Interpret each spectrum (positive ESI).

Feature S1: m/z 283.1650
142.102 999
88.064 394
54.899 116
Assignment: Ion formula probably C14H23N2O4+. A better scan would help confirm this. Some main peaks are unassigned, so the spectrum may be mixed. It comes off at 7.9 min.

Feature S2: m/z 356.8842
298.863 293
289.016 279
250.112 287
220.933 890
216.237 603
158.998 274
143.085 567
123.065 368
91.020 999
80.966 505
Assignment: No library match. Formula: undetermined. It comes off at 7.9 min.

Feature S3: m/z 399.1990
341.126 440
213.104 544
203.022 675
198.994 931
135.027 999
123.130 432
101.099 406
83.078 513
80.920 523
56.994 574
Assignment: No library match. Formula: undetermined. It comes off at 7.9 min.

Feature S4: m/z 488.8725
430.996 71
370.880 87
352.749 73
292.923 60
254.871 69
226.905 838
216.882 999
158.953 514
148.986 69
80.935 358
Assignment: Likely inorganic or metal-containing ion. Estimated probability 0.65. It comes off at 7.9 min.

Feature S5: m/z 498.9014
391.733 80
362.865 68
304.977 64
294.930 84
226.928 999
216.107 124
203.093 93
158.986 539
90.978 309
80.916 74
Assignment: Likely inorganic or metal-containing ion. Estimated probability 0.65. It comes off at 7.9 min.

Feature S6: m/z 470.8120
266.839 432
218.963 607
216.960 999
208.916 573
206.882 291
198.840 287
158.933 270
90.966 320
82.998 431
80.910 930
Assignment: Likely inorganic or metal-containing ion. Estimated probability 0.65. It comes off at 7.9 min.

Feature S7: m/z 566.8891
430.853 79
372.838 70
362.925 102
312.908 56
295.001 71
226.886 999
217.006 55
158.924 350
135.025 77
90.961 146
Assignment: Likely inorganic or metal-containing ion. Estimated probability 0.65. It comes off at 7.9 min.

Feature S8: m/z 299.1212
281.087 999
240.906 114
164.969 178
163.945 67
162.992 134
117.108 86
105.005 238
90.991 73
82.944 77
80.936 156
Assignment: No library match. Formula candidates: C17H19N2OS+ (score 0.23, explains 20%). It comes off at 7.9 min.

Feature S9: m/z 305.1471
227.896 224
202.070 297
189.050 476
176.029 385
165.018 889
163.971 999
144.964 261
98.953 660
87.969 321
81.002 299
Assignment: The ion is C14H22N2NaO4+. A better scan would help confirm this. Some main peaks are unassigned, so the spectrum may be mixed. It comes off at 7.9 min.

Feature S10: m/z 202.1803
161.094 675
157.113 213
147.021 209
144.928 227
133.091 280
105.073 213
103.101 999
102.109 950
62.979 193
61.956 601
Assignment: Ion formula probably C11H24NO2+. Some main peaks are unassigned, so the spectrum may be mixed. It comes off at 7.9 min.

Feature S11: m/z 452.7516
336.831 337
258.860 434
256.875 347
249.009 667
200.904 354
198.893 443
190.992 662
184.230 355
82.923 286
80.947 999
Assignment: Likely inorganic or metal-containing ion. Estimated probability 0.65. It comes off at 7.9 min.

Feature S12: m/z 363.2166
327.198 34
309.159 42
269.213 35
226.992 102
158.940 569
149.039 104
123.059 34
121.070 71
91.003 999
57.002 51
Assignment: Ion formula probably C21H31O5+. Estimated probability 0.66. It comes off at 7.9 min.
Chance of each structure for C21H30O5 [M+H]+: 18-hydroxycorticosterone, CC12CCC(=O)C=C1CCC1C2C(O)CC2(CO)C(C(=O)CO)CCC12 0.23; other 0.77
Peak formulas, by exact mass: 91.003 C2H3O4+

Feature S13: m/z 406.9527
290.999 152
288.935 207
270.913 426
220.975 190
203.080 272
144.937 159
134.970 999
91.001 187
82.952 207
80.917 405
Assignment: Likely inorganic or metal-containing ion. Estimated probability 0.65. It comes off at 7.9 min.

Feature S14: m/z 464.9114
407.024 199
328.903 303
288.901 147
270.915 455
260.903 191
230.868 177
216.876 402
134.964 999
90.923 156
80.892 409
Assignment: Likely inorganic or metal-containing ion. Estimated probability 0.65. It comes off at 7.9 min.

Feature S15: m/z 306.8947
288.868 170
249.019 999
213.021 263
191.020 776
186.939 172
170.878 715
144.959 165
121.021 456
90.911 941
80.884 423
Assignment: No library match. Formula: undetermined. It comes off at 7.9 min.

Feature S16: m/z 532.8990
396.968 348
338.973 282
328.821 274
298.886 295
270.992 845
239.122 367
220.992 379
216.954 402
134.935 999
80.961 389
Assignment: Likely inorganic or metal-containing ion. Estimated probability 0.65. It comes off at 7.9 min.

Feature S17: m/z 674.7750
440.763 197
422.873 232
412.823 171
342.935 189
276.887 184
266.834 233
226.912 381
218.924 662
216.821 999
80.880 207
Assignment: Likely inorganic or metal-containing ion. Estimated probability 0.65. It comes off at 8.0 min.

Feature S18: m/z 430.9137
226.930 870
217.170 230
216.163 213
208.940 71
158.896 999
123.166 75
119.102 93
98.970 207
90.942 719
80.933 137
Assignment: Likely inorganic or metal-containing ion. Estimated probability 0.65. It comes off at 8.0 min.

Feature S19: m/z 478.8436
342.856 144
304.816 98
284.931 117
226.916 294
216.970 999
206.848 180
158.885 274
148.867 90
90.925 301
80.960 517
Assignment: Likely inorganic or metal-containing ion. Estimated probability 0.65. It comes off at 8.0 min.

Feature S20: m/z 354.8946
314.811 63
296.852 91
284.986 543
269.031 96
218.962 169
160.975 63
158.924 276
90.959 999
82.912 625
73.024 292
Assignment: Likely inorganic or metal-containing ion. Estimated probability 0.65. It comes off at 8.0 min.

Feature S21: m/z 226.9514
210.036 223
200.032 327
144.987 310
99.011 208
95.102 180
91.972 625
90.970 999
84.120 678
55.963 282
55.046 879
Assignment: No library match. Formula: undetermined. It comes off at 8.0 min.

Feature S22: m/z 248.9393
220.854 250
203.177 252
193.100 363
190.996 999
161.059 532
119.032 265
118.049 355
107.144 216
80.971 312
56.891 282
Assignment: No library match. Formula: undetermined. It comes off at 8.0 min.

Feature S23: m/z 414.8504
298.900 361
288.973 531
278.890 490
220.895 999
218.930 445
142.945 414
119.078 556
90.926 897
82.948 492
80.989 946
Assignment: Likely inorganic or metal-containing ion. Estimated probability 0.65. It comes off at 8.0 min.

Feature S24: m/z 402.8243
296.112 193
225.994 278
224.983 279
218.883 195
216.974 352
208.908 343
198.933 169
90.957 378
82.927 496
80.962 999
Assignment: Likely inorganic or metal-containing ion. Estimated probability 0.65. It comes off at 8.0 min.

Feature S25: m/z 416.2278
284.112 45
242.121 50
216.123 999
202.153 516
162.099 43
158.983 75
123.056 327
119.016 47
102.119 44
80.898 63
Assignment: C20H34NO8+; most likely C20H33NO8 as [M+H]+. No structure assigned. A better scan would help confirm this. Estimated probability 0.89. It comes off at 8.0 min.
Peak formulas, by exact mass: 284.112 C13H18NO6+ (loss of C7H16O2); 216.123 C10H18NO4+

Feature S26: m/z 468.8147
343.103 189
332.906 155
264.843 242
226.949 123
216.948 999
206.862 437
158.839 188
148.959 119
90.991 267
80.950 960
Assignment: Likely inorganic or metal-containing ion. Estimated probability 0.65. It comes off at 8.0 min.

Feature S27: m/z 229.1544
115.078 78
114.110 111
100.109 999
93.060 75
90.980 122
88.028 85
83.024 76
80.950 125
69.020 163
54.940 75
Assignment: Ion formula probably C11H21N2O3+. A better scan would help confirm this. It comes off at 8.0 min.

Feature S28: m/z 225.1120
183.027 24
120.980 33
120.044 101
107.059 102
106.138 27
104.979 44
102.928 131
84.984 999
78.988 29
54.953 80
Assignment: The ion is C12H17O4+. A better scan would help confirm this. Some main peaks are unassigned, so the spectrum may be mixed. It comes off at 8.0 min.

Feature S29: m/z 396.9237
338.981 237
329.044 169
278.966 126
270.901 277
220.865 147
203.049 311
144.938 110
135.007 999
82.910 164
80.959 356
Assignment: Likely inorganic or metal-containing ion. Estimated probability 0.65. It comes off at 8.0 min.

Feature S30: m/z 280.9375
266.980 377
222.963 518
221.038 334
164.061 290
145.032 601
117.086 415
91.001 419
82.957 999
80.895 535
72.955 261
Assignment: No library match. Formula: undetermined. It comes off at 8.0 min.

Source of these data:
Sample origin: Homo sapiens
Mass spectrometer: Orbitrap Eclipse
Preparation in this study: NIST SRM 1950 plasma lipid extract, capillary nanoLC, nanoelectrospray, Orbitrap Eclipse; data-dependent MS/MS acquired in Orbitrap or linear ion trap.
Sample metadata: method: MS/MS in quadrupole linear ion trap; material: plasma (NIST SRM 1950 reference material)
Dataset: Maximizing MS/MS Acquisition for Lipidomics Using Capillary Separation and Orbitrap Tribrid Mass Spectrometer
Tags: lipidomics, nanoLC, tribrid instrument
Accession: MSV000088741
